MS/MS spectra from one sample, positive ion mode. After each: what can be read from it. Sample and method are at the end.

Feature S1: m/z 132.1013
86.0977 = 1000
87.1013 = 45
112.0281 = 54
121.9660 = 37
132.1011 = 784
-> [M+H]+ of C6H13NO2; probably Leucine, CC(C)CC(N)C(=O)O or a near isomer. Class: Carboxylic acids and derivatives. Confidence 0.71. Retention time: 396 s.
Possible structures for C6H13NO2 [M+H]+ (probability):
Leucine, CC(C)CC(N)C(=O)O (71%)
Isoleucine, CCC(C)C(N)C(=O)O (5%)
other (24%)
Assigned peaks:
86.0977 C5H12N+
132.1011 precursor

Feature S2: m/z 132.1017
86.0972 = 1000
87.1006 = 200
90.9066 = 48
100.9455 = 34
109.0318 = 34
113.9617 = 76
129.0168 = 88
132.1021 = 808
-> C6H14NO2+; most likely C6H13NO2 as [M+H]+. No structure assigned. Class: Carboxylic acids and derivatives. This scan alone may not settle the call. Confidence 0.92. Retention time: 425 s.
Possible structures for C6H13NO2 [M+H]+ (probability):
Leucine, CC(C)CC(N)C(=O)O (45%)
Isoleucine, CCC(C)C(N)C(=O)O (7%)
other (48%)
Assigned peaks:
86.0972 C5H12N+
132.1021 precursor

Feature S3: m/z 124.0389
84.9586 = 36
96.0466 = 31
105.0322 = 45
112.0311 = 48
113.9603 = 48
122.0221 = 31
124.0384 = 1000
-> Ion formula C6H6NO2+; adduct and structure open. This scan alone may not settle the call. Retention time: 437 s.

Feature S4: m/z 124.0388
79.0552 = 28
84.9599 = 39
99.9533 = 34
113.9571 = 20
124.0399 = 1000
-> Ion formula C6H6NO2+; adduct and structure open. This scan alone may not settle the call. Retention time: 438 s.

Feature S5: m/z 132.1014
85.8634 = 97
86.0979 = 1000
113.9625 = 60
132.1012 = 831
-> C6H14NO2+; most likely C6H13NO2 as [M+H]+. No structure assigned. Class: Carboxylic acids and derivatives. Confidence 0.89. Retention time: 421 s.
Possible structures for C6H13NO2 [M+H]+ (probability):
Isoleucine, CCC(C)C(N)C(=O)O (26%)
Leucine, CC(C)CC(N)C(=O)O (5%)
other (69%)
Assigned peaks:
86.0979 C5H12N+
132.1012 precursor

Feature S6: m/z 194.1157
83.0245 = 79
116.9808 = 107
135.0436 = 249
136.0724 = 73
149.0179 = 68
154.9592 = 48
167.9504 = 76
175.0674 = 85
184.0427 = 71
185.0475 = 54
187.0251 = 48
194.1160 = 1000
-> Best ion formula, uncertain: C11H16NO2+. This scan alone may not settle the call. Retention time: 403 s.

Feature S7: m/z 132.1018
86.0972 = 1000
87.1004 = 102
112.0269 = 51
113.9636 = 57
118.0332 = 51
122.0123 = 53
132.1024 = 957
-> Tentatively Leucine, CC(C)CC(N)C(=O)O or a related isomer (C6H13NO2, [M+H]+). Class: Carboxylic acids and derivatives. Confidence 0.61. Retention time: 399 s.
Possible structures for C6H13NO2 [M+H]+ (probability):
Leucine, CC(C)CC(N)C(=O)O (61%)
Isoleucine, CCC(C)C(N)C(=O)O (7%)
other (32%)
Assigned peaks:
86.0972 C5H12N+
132.1024 precursor

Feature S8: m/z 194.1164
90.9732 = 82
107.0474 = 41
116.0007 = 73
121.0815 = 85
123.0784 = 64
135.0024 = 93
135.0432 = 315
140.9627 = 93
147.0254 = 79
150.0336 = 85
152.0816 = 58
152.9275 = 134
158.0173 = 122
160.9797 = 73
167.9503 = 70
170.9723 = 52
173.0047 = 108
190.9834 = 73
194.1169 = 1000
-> Best ion formula, uncertain: C11H16NO2+. This scan alone may not settle the call. Retention time: 402 s.

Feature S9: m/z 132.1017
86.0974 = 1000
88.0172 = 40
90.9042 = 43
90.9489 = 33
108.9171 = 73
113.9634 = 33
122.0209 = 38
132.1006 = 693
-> Tentatively Leucine, CC(C)CC(N)C(=O)O or a related isomer (C6H13NO2, [M+H]+). Class: Carboxylic acids and derivatives. This scan alone may not settle the call. Confidence 0.56. Retention time: 387 s.
Possible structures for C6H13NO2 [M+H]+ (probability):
Leucine, CC(C)CC(N)C(=O)O (56%)
Isoleucine, CCC(C)C(N)C(=O)O (6%)
other (38%)
Assigned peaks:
86.0974 C5H12N+
132.1006 precursor

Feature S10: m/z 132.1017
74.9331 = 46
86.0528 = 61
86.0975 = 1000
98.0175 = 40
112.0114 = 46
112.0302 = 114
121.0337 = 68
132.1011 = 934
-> C6H14NO2+; most likely C6H13NO2 as [M+H]+. No structure assigned. Class: Carboxylic acids and derivatives. This scan alone may not settle the call. Confidence 0.88. Retention time: 432 s.
Possible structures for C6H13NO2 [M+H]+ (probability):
Leucine, CC(C)CC(N)C(=O)O (23%)
other (77%)
Assigned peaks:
86.0975 C5H12N+
132.1011 precursor

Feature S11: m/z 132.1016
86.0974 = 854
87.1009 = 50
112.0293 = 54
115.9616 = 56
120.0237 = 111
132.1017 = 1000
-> Tentatively Leucine, CC(C)CC(N)C(=O)O or a related isomer (C6H13NO2, [M+H]+). Class: Carboxylic acids and derivatives. Confidence 0.55. Retention time: 401 s.
Possible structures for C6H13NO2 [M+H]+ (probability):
Leucine, CC(C)CC(N)C(=O)O (55%)
Isoleucine, CCC(C)C(N)C(=O)O (8%)
other (37%)
Assigned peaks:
86.0974 C5H12N+
132.1017 precursor

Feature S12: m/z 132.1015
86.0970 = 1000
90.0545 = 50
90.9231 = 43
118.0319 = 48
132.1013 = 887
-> C6H14NO2+; most likely C6H13NO2 as [M+H]+. No structure assigned. Class: Carboxylic acids and derivatives. Confidence 0.85. Retention time: 423 s.
Possible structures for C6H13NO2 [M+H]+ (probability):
Isoleucine, CCC(C)C(N)C(=O)O (26%)
Leucine, CC(C)CC(N)C(=O)O (4%)
other (70%)
Assigned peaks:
86.0970 C5H12N+
90.0545 C3H8NO2+
132.1013 precursor

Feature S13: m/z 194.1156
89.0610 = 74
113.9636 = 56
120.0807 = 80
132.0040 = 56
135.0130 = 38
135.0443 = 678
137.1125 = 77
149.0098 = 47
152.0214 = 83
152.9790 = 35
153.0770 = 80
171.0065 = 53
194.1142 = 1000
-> Fragments with one fitting formula: 89.0610 C4H9O2+. Candidate ion formulas, none certain: C11H16NO2+ 0.32. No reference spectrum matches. Retention time: 435 s.

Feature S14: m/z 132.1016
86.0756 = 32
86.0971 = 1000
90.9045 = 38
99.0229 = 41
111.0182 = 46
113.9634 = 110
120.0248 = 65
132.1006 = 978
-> C6H14NO2+; most likely C6H13NO2 as [M+H]+. No structure assigned. Class: Carboxylic acids and derivatives. This scan alone may not settle the call. Confidence 0.92. Retention time: 433 s.
Possible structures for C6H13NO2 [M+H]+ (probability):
Leucine, CC(C)CC(N)C(=O)O (21%)
Isoleucine, CCC(C)C(N)C(=O)O (4%)
other (75%)
Assigned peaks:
86.0971 C5H12N+
132.1006 precursor

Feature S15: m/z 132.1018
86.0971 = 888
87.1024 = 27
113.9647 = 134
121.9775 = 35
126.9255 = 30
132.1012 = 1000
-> Tentatively Leucine, CC(C)CC(N)C(=O)O or a related isomer (C6H13NO2, [M+H]+). Class: Carboxylic acids and derivatives. Confidence 0.61. Retention time: 437 s.
Possible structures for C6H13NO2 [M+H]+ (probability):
Leucine, CC(C)CC(N)C(=O)O (61%)
Isoleucine, CCC(C)C(N)C(=O)O (7%)
other (32%)
Assigned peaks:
86.0971 C5H12N+
132.1012 precursor

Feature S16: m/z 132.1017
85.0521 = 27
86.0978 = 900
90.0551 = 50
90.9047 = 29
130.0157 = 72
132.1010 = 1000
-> C6H14NO2+; most likely C6H13NO2 as [M+H]+. No structure assigned. Class: Carboxylic acids and derivatives. Confidence 0.90. Retention time: 436 s.
Possible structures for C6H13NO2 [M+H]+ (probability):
Isoleucine, CCC(C)C(N)C(=O)O (26%)
Leucine, CC(C)CC(N)C(=O)O (4%)
other (70%)
Assigned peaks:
86.0978 C5H12N+
90.0551 C3H8NO2+
132.1010 precursor

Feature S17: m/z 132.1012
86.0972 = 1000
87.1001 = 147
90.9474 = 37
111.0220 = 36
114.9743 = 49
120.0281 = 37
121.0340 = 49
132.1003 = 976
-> Tentatively Leucine, CC(C)CC(N)C(=O)O or a related isomer (C6H13NO2, [M+H]+). Class: Carboxylic acids and derivatives. This scan alone may not settle the call. Confidence 0.60. Retention time: 427 s.
Possible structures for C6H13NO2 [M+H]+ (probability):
Leucine, CC(C)CC(N)C(=O)O (60%)
Isoleucine, CCC(C)C(N)C(=O)O (5%)
other (35%)
Assigned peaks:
86.0972 C5H12N+
132.1003 precursor

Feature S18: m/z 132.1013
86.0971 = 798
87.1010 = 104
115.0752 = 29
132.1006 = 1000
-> C6H14NO2+; most likely C6H13NO2 as [M+H]+. No structure assigned. Class: Carboxylic acids and derivatives. Confidence 0.84. Retention time: 391 s.
Possible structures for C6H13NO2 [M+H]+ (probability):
Isoleucine, CCC(C)C(N)C(=O)O (26%)
Leucine, CC(C)CC(N)C(=O)O (5%)
(2-amino-3-methylbutan-2-yl) formate, CC(C)C(C)(N)OC=O (4%)
other (65%)
Assigned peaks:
86.0971 C5H12N+
132.1006 precursor

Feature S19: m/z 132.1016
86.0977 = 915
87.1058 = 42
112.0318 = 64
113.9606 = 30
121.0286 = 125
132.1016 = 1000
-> Tentatively Leucine, CC(C)CC(N)C(=O)O or a related isomer (C6H13NO2, [M+H]+). Class: Carboxylic acids and derivatives. Confidence 0.64. Retention time: 431 s.
Possible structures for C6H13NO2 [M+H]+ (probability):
Leucine, CC(C)CC(N)C(=O)O (64%)
Isoleucine, CCC(C)C(N)C(=O)O (6%)
other (30%)
Assigned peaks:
86.0977 C5H12N+
132.1016 precursor

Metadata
MS platform: maXis
Study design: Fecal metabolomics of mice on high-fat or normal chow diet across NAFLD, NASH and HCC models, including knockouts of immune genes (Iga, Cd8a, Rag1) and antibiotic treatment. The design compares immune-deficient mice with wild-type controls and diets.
Run details: run type: blank; method: reverse phase C18, ESI positive, maXis Impact HD
Dataset: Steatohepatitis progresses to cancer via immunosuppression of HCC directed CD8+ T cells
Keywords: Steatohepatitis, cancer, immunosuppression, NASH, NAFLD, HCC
